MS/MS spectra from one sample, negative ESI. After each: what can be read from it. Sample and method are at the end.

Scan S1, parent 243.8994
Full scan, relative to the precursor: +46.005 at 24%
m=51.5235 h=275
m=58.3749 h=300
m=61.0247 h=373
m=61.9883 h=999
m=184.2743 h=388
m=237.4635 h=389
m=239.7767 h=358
Likely inorganic or metal-containing ion. A better scan would help confirm this. Elutes at 28.7 min. Collision energy 53.

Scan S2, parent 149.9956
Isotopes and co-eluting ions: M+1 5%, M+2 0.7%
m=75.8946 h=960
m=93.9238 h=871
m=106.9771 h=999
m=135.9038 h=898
Likely inorganic or metal-containing ion. Elutes at 28.8 min. Collision energy 53.

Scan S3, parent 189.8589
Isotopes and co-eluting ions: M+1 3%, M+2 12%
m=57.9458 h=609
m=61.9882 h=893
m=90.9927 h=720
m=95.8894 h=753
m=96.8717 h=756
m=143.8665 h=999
Likely inorganic or metal-containing ion. Elutes at 30.1 min. Collision energy 53.

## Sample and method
Source: Rattus norvegicus
Acquired on: Thermo Q Exactive Orbitrap
Run details: time: 3 weeks treatment; dose: 15 mg/kg/day; health: chronic social isolation (depression model); treatment: fluoxetine; material: serum; group: Chronic social isolation
Title: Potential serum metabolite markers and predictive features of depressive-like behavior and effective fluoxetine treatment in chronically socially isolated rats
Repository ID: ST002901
